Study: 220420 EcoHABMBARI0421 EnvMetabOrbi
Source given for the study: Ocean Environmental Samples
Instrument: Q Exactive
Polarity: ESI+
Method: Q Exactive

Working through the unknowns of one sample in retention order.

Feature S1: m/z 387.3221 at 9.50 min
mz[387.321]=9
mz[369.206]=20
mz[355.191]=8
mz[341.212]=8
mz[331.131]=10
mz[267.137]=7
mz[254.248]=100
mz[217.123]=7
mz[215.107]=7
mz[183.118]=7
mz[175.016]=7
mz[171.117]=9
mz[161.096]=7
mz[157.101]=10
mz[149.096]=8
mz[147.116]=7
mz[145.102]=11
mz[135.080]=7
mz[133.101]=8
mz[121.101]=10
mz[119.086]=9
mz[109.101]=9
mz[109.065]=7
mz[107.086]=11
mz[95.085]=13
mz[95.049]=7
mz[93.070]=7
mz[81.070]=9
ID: Low-mass fragments fit 171.117 C13H15+, 157.101 C12H13+, 149.096 C10H13O+, 147.116 C11H15+, 145.102 C11H13+, 135.080 C9H11O+, 133.101 C10H13+, 121.101 C9H13+, 119.086 C9H11+, 109.101 C8H13+, 109.065 C7H9O+, 107.086 C8H11+, 95.085 C7H11+, 95.049 C6H7O+, 93.070 C7H9+, 81.070 C6H9+. Tentative formulas, best first: C21H43N2O4+, score 0.48.

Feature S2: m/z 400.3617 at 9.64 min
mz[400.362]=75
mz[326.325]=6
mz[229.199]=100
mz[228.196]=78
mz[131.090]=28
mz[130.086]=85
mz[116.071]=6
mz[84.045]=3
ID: Ion formula probably C23H47N2O3+. What was isolated is the M+1 isotope of that ion.

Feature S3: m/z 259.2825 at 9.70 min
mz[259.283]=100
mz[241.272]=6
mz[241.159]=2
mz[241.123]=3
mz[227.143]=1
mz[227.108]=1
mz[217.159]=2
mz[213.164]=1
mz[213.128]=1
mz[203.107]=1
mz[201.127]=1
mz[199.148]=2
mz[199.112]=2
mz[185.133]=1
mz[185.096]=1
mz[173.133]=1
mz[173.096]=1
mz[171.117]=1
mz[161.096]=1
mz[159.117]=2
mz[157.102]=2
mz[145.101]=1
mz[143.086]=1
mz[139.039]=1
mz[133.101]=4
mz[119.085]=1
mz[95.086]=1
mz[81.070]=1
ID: Mass differences fit H2O to 241.272.

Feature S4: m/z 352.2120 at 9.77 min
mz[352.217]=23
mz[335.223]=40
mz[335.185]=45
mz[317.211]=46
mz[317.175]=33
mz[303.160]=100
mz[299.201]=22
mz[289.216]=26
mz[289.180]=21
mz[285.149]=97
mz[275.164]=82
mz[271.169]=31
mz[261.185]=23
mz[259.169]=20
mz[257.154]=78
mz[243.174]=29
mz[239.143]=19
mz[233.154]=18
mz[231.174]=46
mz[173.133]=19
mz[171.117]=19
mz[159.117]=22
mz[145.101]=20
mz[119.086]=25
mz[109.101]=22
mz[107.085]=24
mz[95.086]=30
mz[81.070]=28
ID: Ion C19H30NO5+, likely [M+NH4]+ of C19H26O5; structure open.
Peak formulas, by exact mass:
335.185 C19H27O5+ (NH3 lost)
317.175 C19H25O4+ (H2O + NH3 lost)
289.180 C18H25O3+ (CH5NO2 lost)
285.149 C18H21O3+ (CH9NO2 lost)
275.164 C17H23O3+ (C2H7NO2 lost)
271.169 C18H23O2+ (CH7NO3 lost)
261.185 C17H25O2+ (C2H5NO3 lost)
259.169 C17H23O2+ (C2H7NO3 lost)
257.154 C17H21O2+ (C2H9NO3 lost)
243.174 C17H23O+
239.143 C17H19O+
233.154 C15H21O2+
231.174 C16H23O+
173.133 C13H17+
171.117 C13H15+
159.117 C12H15+
145.101 C11H13+
119.086 C9H11+
109.101 C8H13+
107.085 C8H11+
95.086 C7H11+
81.070 C6H9+

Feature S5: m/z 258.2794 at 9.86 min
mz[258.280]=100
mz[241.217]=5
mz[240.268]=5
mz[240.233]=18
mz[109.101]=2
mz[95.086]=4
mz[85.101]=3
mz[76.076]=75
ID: Ion C16H36NO+, likely [M+H]+ of C16H35NO; structure open.
Ranked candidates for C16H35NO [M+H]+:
CCCCCCCCCCCC(C)NCCCO (in silico), p=0.12
CCCCCCCCCCCC(C)NCC(C)O (in silico), p=0.06
something else, p=0.82
Peak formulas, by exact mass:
258.280 C16H36NO+ precursor
240.268 C16H34N+ (H2O lost)
95.086 C7H11+
76.076 C3H10NO+

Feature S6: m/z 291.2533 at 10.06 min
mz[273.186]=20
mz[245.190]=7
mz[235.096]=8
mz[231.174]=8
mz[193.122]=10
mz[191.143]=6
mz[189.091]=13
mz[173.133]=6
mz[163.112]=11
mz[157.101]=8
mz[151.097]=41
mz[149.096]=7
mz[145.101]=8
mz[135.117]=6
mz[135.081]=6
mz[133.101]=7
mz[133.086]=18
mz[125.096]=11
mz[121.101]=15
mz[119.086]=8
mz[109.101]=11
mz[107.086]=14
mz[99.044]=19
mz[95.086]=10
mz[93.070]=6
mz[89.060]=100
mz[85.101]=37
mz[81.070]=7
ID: Ion formula probably C16H35O4+. Class: Organooxygen compounds.
Ranked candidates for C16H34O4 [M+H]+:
2-[2-(2-decoxyethoxy)ethoxy]ethanol, CCCCCCCCCCOCCOCCOCCO, p=0.45
2-[2-[2-(3-methylnonoxy)ethoxy]ethoxy]ethanol, CCCCCCC(C)CCOCCOCCOCCO, p=0.03
something else, p=0.52
Peak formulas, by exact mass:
151.097 C6H15O4+
135.117 C10H15+
133.101 C10H13+
125.096 C8H13O+
121.101 C9H13+
119.086 C9H11+
109.101 C8H13+
107.086 C8H11+
99.044 C5H7O2+
95.086 C7H11+
93.070 C7H9+
85.101 C6H13+
81.070 C6H9+

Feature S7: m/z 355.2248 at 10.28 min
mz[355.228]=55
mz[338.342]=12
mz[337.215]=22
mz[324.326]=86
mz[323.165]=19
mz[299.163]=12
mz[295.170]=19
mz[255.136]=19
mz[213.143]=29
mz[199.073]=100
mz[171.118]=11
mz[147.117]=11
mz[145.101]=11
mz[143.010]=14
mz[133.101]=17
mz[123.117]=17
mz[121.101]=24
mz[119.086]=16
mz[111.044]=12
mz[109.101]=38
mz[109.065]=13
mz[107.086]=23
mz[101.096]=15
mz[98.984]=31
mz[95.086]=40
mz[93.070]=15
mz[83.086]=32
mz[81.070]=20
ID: Mass differences fit H2O to 337.215, C4H8 to 299.163. Low-mass fragments fit 171.118 C13H15+, 147.117 C11H15+, 145.101 C11H13+, 133.101 C10H13+, 123.117 C9H15+, 121.101 C9H13+, 119.086 C9H11+, 111.044 C6H7O2+, 109.101 C8H13+, 109.065 C7H9O+, 107.086 C8H11+, 101.096 C6H13O+, 95.086 C7H11+, 93.070 C7H9+, 83.086 C6H11+, 81.070 C6H9+.

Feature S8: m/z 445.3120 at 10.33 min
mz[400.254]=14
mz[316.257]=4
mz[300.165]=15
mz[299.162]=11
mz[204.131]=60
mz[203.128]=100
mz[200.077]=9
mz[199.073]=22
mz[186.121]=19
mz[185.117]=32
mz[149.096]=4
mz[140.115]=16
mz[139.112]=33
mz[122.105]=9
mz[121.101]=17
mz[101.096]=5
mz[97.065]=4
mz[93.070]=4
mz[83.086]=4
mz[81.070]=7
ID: Ion C20H47NO7P+, likely [M+NH4]+ of C20H43O7P; structure open. What was isolated is the M+1 isotope of that ion.
